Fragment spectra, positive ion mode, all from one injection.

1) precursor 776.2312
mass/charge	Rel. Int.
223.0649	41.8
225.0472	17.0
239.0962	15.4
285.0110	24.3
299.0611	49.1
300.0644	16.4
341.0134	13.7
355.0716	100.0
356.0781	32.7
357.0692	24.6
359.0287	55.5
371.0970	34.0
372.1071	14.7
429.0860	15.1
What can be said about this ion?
Reads as siloxane background ion. Estimated probability 0.95. Elutes at 12.6 min.

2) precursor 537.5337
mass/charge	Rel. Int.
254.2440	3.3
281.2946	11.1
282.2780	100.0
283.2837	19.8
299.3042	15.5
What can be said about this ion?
[M+H]+ of C34H68N2O2; a weak lead is N-[2-(hexadecanoylamino)ethyl]hexadecanamide, CCCCCCCCCCCCCCCC(=O)NCCNC(=O)CCCCCCCCCCCCCCC or something close to it. Likely class: Fatty Acyls. Estimated probability 0.66. Elutes at 13.8 min.
Peaks:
- m/z 281.2946 C18H37N2+
- m/z 282.2780 C18H36NO+
- m/z 299.3042 C18H39N2O+
Possible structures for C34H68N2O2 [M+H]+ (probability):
- N-[2-(hexadecanoylamino)ethyl]hexadecanamide, CCCCCCCCCCCCCCCC(=O)NCCNC(=O)CCCCCCCCCCCCCCC (0.66)
- something else (0.34)

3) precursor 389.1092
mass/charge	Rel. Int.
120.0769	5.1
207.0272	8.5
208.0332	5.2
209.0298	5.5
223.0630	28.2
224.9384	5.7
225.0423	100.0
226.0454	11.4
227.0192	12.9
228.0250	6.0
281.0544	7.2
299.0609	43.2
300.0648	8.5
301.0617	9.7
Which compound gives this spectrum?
Tentative composition C20H16F3N2O3+. This scan alone may not settle the call. Estimated probability 0.71. Elutes at 11.3 min.
Peaks:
- m/z 301.0617 C16H8F3N2O+ loss of C4H8O2
Possible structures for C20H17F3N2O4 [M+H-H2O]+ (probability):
- floctafenine, O=C(OCC(O)CO)c1ccccc1Nc1ccnc2c(C(F)(F)F)cccc12 (0.14)
- something else (0.86)

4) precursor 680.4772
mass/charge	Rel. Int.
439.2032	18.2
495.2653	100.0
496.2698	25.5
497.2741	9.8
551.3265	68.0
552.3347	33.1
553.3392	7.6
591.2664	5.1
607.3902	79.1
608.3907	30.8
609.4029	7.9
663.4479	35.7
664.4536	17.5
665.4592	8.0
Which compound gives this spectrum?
Tentative composition C42H67NO4P+. Estimated probability 0.63. Elutes at 13.4 min.
Peaks:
- m/z 439.2032 C26H32O4P+
- m/z 495.2653 C30H40O4P+
- m/z 551.3265 C34H48O4P+
- m/z 607.3902 C38H56O4P+ loss of C4H11N
- m/z 609.4029 C38H58O4P+ loss of C4H9N
- m/z 663.4479 C42H64O4P+ loss of NH3

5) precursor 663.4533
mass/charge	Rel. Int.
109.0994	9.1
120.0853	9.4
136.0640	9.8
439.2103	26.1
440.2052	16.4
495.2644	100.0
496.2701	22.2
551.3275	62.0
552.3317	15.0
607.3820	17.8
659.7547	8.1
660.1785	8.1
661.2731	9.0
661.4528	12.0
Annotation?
[M+H]+ of C42H63O4P; a weak lead is Tris(2,4-di-tert-butylphenyl)phosphate, CC(C)(C)c1ccc(OP(=O)(Oc2ccc(C(C)(C)C)cc2C(C)(C)C)Oc2ccc(C(C)(C)C)cc2C(C)(C)C)c(C(C)(C)C)c1 or something close to it. Likely class: Organic phosphoric acids and derivatives. Estimated probability 0.58. Elutes at 13.4 min.
Peaks:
- m/z 109.0994 C8H13+
- m/z 495.2644 C30H40O4P+
- m/z 551.3275 C34H48O4P+
Possible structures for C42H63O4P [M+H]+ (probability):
- Tris(2,4-di-tert-butylphenyl)phosphate, CC(C)(C)c1ccc(OP(=O)(Oc2ccc(C(C)(C)C)cc2C(C)(C)C)Oc2ccc(C(C)(C)C)cc2C(C)(C)C)c(C(C)(C)C)c1 (0.43)
- something else (0.57)

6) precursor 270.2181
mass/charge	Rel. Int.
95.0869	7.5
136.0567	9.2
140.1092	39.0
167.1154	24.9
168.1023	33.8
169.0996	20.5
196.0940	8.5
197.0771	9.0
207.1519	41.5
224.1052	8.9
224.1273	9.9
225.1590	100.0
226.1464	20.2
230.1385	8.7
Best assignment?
Tentative composition C14H28N3O2+. This scan alone may not settle the call. Much of the strong signal is not assigned to this ion. Elutes at 12.5 min.

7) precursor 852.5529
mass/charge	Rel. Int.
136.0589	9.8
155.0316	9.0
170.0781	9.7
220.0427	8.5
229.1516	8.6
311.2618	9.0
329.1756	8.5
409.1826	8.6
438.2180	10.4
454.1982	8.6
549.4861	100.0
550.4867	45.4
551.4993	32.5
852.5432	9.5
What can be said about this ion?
Tentative composition C43H83NO13P+. This scan alone may not settle the call. Estimated probability 0.66. Elutes at 11.1 min.

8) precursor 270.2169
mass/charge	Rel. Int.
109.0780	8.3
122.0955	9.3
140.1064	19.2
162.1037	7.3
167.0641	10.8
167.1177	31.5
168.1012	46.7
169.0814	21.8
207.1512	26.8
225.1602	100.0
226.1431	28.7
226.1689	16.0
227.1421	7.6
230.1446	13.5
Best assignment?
Tentative composition C14H28N3O2+. Estimated probability 0.86. Elutes at 14.0 min.
Peaks:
- m/z 122.0955 C8H12N+
- m/z 140.1064 C8H14NO+
- m/z 167.1177 C9H15N2O+
- m/z 168.1012 C9H14NO2+
- m/z 207.1512 C12H19N2O+ loss of C2H9NO
- m/z 225.1602 C12H21N2O2+ loss of C2H7N

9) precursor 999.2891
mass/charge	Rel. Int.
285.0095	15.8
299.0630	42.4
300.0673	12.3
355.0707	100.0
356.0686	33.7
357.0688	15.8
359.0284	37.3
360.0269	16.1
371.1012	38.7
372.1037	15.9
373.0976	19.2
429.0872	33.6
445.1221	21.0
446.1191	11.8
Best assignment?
Reads as siloxane background ion. Estimated probability 0.95. Elutes at 13.4 min.

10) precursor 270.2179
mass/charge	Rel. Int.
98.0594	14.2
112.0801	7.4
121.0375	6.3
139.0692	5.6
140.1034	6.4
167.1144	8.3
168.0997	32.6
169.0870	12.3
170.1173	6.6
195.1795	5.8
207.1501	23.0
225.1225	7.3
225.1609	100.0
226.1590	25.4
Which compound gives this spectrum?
Tentative composition C14H28N3O2+. This scan alone may not settle the call. Estimated probability 0.85. Elutes at 13.6 min.
Peaks:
- m/z 98.0594 C5H8NO+
- m/z 170.1173 C9H16NO2+
- m/z 207.1501 C12H19N2O+ loss of C2H9NO
- m/z 225.1609 C12H21N2O2+ loss of C2H7N

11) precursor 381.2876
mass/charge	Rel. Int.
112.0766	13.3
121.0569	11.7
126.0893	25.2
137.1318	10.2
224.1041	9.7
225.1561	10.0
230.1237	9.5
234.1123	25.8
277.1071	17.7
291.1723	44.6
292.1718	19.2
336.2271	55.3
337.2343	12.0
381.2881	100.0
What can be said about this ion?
Tentative composition C20H37N4O3+. This scan alone may not settle the call. Elutes at 12.1 min.

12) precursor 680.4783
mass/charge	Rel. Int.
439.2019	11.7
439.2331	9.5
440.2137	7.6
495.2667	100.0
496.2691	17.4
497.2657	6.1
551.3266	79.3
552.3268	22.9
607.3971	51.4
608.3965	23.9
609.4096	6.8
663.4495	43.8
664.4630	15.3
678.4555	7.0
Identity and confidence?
Tentative composition C42H67NO4P+. Estimated probability 0.63. Elutes at 12.7 min.
Peaks:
- m/z 439.2019 C26H32O4P+
- m/z 495.2667 C30H40O4P+
- m/z 551.3266 C34H48O4P+
- m/z 552.3268 C33H47NO4P+
- m/z 607.3971 C38H56O4P+ loss of C4H11N
- m/z 609.4096 C38H58O4P+ loss of C4H9N
- m/z 663.4495 C42H64O4P+ loss of NH3

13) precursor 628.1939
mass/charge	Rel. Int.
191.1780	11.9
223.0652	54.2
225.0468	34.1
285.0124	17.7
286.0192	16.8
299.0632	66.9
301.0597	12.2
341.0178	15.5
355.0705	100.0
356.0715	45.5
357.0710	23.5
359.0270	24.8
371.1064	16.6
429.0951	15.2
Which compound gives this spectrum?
Reads as siloxane background ion. Estimated probability 0.95. Elutes at 12.3 min.

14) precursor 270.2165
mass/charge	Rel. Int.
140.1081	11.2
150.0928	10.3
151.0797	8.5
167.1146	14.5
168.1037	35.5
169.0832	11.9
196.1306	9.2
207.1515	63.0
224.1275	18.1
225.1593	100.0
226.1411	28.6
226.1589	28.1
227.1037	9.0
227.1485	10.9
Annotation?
Tentative composition C14H28N3O2+. Estimated probability 0.86. Elutes at 13.0 min.
Peaks:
- m/z 140.1081 C8H14NO+
- m/z 168.1037 C9H14NO2+
- m/z 207.1515 C12H19N2O+ loss of C2H9NO
- m/z 225.1593 C12H21N2O2+ loss of C2H7N

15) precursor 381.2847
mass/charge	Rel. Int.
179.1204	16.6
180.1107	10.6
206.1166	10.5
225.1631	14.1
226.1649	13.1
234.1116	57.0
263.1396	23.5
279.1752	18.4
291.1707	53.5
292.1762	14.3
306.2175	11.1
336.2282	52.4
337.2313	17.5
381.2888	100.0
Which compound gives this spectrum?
Tentative composition C20H37N4O3+. This scan alone may not settle the call. Elutes at 13.7 min.

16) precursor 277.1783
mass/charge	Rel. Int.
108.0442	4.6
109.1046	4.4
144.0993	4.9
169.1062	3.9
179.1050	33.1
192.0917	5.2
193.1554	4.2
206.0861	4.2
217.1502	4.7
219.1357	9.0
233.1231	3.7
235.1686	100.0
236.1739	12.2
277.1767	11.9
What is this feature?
C17H25O3+; most likely C17H24O3 as [M+H]+. No structure assigned. This scan alone may not settle the call. Estimated probability 0.71. Elutes at 10.6 min.
Peaks:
- m/z 179.1050 C11H15O2+ loss of C6H10O
- m/z 219.1357 C14H19O2+ loss of C3H6O
- m/z 235.1686 C15H23O2+ loss of C2H2O
- m/z 277.1767 C17H25O3+ precursor

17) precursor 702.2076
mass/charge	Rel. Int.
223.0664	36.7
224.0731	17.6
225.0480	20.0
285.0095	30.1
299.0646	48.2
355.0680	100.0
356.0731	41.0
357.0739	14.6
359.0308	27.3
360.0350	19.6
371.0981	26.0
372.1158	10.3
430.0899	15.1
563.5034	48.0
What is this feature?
Reads as siloxane background ion. This scan alone may not settle the call. Estimated probability 0.81. Elutes at 12.7 min.

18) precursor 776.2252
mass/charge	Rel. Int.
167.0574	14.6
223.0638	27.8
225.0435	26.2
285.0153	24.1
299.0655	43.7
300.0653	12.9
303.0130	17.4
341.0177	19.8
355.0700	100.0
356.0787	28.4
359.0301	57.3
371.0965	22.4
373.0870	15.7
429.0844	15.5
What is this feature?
Reads as siloxane background ion. This scan alone may not settle the call. Estimated probability 0.92. Elutes at 13.2 min.

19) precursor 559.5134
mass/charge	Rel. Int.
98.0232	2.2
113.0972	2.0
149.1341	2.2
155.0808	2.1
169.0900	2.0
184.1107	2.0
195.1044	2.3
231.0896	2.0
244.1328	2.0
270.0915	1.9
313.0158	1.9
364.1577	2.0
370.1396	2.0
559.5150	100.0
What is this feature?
Tentative composition C34H68N2NaO2+. Another ion of the same compound would help confirm this. Elutes at 12.6 min.

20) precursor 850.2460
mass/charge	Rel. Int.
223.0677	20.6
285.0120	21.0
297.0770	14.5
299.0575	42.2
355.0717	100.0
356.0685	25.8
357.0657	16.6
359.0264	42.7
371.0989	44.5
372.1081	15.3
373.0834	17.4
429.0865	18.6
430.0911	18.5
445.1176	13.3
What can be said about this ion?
Reads as siloxane background ion. Estimated probability 0.95. Elutes at 13.4 min.

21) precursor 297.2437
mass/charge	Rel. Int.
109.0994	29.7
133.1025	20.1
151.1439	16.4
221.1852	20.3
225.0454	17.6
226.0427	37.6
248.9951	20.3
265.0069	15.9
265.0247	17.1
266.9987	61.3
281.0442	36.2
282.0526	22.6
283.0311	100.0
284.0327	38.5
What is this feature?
Tentative composition C18H33O3+. Much of the strong signal is not assigned to this ion. Elutes at 10.9 min.

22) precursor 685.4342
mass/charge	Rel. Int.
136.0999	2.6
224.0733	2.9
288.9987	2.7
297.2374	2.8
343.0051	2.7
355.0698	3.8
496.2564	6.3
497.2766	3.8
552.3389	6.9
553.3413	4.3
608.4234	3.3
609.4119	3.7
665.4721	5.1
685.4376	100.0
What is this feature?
Tentative composition C42H63NaO4P+. Another ion of the same compound would help confirm this. Elutes at 12.8 min.

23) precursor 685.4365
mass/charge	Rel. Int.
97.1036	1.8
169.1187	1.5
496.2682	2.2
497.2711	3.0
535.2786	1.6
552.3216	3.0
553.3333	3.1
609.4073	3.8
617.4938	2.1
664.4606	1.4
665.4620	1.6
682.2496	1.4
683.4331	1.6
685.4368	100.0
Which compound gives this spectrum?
Tentative composition C42H63NaO4P+. Another ion of the same compound would help confirm this. Elutes at 13.4 min.

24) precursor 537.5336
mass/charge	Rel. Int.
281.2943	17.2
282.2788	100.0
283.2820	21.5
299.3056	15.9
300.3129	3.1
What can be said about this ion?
[M+H]+ of C34H68N2O2; a weak lead is N-[2-(hexadecanoylamino)ethyl]hexadecanamide, CCCCCCCCCCCCCCCC(=O)NCCNC(=O)CCCCCCCCCCCCCCC or something close to it. Likely class: Fatty Acyls. Estimated probability 0.67. Elutes at 12.5 min.
Peaks:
- m/z 281.2943 C18H37N2+
- m/z 282.2788 C18H36NO+
- m/z 299.3056 C18H39N2O+
Possible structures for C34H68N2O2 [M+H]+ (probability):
- N-[2-(hexadecanoylamino)ethyl]hexadecanamide, CCCCCCCCCCCCCCCC(=O)NCCNC(=O)CCCCCCCCCCCCCCC (0.67)
- something else (0.33)

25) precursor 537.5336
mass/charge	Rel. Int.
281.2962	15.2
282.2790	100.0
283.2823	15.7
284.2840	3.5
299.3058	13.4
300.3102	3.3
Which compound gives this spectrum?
[M+H]+ of C34H68N2O2; a weak lead is N-[2-(hexadecanoylamino)ethyl]hexadecanamide, CCCCCCCCCCCCCCCC(=O)NCCNC(=O)CCCCCCCCCCCCCCC or something close to it. Likely class: Fatty Acyls. Estimated probability 0.68. Elutes at 13.2 min.
Peaks:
- m/z 281.2962 C18H37N2+
- m/z 282.2790 C18H36NO+
- m/z 299.3058 C18H39N2O+
Possible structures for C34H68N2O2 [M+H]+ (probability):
- N-[2-(hexadecanoylamino)ethyl]hexadecanamide, CCCCCCCCCCCCCCCC(=O)NCCNC(=O)CCCCCCCCCCCCCCC (0.68)
- something else (0.32)

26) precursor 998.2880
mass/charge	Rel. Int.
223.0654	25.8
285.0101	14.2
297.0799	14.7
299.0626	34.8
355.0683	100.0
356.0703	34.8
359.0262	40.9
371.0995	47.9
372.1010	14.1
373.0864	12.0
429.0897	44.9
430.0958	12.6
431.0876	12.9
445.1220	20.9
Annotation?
Reads as siloxane background ion. Estimated probability 0.95. Elutes at 13.5 min.

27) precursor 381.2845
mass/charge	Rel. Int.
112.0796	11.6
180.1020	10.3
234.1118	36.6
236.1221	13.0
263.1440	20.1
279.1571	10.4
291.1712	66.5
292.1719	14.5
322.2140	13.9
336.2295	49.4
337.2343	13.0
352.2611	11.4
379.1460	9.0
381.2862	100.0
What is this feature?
Tentative composition C20H37N4O3+. This scan alone may not settle the call. Elutes at 13.2 min.

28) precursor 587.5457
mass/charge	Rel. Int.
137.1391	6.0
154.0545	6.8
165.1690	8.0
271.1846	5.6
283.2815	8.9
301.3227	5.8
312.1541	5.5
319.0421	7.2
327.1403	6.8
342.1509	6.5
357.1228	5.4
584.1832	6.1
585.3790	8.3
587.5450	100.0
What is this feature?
The ion is C36H72N2NaO2+. Another ion of the same compound would help confirm this. Elutes at 13.1 min.

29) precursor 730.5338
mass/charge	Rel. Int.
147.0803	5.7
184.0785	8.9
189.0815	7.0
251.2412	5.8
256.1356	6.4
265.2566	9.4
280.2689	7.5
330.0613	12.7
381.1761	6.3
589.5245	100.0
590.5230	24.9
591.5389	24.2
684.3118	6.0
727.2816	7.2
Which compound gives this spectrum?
Tentative composition C40H77NO8P+. Elutes at 10.6 min.
Peaks:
- m/z 147.0803 C10H11O+
- m/z 256.1356 C16H18NO2+
- m/z 589.5245 C38H69O4+
- m/z 590.5230 C34H73NO4P+
- m/z 591.5389 C38H71O4+

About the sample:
Study organism: Colostethus panamansis
Acquired on: maXis
Setting: dorsal skin
Extract: ethyl acetate
Medium: R2A broth
Dataset: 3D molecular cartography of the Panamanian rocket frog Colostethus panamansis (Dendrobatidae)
